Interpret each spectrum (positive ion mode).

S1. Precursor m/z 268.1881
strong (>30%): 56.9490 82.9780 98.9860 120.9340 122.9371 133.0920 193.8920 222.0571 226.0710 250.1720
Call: No confident formula. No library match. Retention 623 s.

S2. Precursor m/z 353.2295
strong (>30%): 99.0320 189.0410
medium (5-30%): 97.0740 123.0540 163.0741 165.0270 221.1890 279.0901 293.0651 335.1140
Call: No confident formula. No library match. Retention 623 s.

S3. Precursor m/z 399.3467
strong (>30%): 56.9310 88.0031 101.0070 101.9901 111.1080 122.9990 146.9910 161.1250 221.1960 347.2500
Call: Ion formula probably C24H47O4+. Some main peaks are unassigned, so the spectrum may be mixed. Retention 624 s.

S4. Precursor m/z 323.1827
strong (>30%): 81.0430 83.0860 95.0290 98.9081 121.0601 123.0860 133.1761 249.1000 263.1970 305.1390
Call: No confident formula. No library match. Retention 625 s.

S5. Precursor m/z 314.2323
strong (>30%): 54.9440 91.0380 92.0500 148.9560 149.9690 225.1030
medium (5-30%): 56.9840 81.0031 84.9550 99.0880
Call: Ion formula probably C17H32NO4+. Some main peaks are unassigned, so the spectrum may be mixed. Retention 625 s.

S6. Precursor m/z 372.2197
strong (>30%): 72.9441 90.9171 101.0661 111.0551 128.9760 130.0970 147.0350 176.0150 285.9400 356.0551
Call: No confident formula. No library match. Retention 626 s.

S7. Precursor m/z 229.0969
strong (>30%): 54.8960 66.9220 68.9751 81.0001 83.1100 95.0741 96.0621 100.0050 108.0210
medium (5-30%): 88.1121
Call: No confident formula. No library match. Retention 628 s.

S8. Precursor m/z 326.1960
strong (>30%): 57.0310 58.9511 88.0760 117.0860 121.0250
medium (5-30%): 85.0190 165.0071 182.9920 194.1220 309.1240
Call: No confident formula. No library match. Retention 629 s.

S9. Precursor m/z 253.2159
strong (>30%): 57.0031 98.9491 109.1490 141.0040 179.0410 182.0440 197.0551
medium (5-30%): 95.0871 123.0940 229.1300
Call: No confident formula. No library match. Retention 629 s.

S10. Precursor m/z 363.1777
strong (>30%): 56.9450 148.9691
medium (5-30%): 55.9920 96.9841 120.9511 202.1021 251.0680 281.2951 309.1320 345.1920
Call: Ion formula probably C18H28NaO6+. Retention 630 s.

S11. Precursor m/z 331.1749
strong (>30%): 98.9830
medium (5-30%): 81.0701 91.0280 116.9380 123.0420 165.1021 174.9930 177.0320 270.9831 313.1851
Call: No confident formula. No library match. Retention 632 s.

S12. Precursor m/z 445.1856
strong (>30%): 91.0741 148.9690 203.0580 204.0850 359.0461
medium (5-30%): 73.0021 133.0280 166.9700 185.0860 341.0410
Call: Likely siloxane background ion. A better scan would help confirm this. Confidence 0.93. Retention 632 s.

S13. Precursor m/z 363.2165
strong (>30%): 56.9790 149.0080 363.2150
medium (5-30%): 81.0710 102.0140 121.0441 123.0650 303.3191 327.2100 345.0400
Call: The ion is C21H31O5+. A better scan would help confirm this. Some main peaks are unassigned, so the spectrum may be mixed. Retention 632 s.

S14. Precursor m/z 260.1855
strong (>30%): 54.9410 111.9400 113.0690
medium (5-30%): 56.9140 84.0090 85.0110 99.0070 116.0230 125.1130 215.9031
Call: Ion formula probably C13H26NO4+. Retention 634 s.

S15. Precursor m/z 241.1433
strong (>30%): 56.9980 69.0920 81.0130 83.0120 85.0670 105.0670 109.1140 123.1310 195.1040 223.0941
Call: Ion formula probably C13H21O4+. Retention 634 s.

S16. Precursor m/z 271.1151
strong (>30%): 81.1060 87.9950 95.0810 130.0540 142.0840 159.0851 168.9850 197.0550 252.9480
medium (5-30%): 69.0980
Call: No confident formula. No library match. Retention 635 s.

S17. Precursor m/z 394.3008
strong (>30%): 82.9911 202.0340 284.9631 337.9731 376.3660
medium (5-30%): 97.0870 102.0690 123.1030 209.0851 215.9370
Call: No confident formula. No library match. Retention 637 s.

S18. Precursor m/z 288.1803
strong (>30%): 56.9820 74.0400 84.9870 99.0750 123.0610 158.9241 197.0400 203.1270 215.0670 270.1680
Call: Mass differences fit H2O to 270.1680. No confident formula. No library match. Retention 640 s.

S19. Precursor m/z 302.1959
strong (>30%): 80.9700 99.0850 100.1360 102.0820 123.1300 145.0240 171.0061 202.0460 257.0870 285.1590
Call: Ion formula probably C15H28NO5+. Some main peaks are unassigned, so the spectrum may be mixed. Retention 640 s.

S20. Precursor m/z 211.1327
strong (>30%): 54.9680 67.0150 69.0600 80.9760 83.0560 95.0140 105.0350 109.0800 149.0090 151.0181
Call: No confident formula. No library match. Retention 641 s.

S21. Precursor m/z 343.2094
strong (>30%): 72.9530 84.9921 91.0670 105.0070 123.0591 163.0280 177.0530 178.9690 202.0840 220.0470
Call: No confident formula. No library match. Retention 641 s.

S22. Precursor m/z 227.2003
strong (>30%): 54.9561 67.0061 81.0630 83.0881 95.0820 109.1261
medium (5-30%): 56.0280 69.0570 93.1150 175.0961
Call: Ion formula probably C14H27O2+. The call may need more than this one scan. Some main peaks are unassigned, so the spectrum may be mixed. Retention 642 s.

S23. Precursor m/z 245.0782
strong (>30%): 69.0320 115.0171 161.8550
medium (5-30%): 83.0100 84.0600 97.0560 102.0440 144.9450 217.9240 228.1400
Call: [M+Na]+ of C12H14O4; best candidate, uncertain: Diethyl phthalate, CCOC(=O)c1ccccc1C(=O)OCC. Retention 644 s.

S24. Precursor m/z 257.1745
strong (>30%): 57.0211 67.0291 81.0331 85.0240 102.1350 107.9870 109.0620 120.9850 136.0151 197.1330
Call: No confident formula. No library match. Retention 646 s.

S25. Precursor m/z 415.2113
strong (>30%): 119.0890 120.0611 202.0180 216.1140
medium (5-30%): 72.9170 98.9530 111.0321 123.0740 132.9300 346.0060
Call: Ion formula probably C24H31O6+. A better scan would help confirm this. Some main peaks are unassigned, so the spectrum may be mixed. Retention 648 s.

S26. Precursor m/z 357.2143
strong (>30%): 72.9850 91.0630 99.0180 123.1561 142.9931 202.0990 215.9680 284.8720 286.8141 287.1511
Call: No confident formula. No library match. Retention 649 s.

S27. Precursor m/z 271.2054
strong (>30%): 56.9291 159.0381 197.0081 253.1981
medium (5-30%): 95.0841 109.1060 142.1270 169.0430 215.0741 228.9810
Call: No confident formula. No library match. Retention 649 s.

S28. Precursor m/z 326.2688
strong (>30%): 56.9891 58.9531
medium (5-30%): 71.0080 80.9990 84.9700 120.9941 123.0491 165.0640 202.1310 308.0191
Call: No confident formula. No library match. Retention 649 s.

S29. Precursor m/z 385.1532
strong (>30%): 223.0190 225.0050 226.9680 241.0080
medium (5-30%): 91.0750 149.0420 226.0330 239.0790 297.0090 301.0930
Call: No confident formula. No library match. Retention 650 s.

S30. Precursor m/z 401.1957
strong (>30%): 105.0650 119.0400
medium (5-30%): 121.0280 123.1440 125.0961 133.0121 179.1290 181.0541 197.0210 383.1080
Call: No confident formula. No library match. Retention 650 s.

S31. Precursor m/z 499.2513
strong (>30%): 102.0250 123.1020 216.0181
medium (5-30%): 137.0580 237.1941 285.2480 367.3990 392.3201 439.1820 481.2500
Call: No confident formula. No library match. Retention 650 s.

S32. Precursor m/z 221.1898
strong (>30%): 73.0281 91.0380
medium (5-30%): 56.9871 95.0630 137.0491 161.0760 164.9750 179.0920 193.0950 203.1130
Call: Ion formula probably C15H25O+. Some main peaks are unassigned, so the spectrum may be mixed. Retention 651 s.

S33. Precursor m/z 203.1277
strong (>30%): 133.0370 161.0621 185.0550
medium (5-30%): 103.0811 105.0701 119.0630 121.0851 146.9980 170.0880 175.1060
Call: Ion formula probably C10H19O4+. Retention 656 s.

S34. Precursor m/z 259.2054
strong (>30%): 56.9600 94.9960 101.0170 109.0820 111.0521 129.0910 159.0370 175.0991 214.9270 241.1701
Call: No confident formula. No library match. Retention 658 s.

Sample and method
Source: Homo sapiens
Acquired on: Orbitrap Eclipse
Study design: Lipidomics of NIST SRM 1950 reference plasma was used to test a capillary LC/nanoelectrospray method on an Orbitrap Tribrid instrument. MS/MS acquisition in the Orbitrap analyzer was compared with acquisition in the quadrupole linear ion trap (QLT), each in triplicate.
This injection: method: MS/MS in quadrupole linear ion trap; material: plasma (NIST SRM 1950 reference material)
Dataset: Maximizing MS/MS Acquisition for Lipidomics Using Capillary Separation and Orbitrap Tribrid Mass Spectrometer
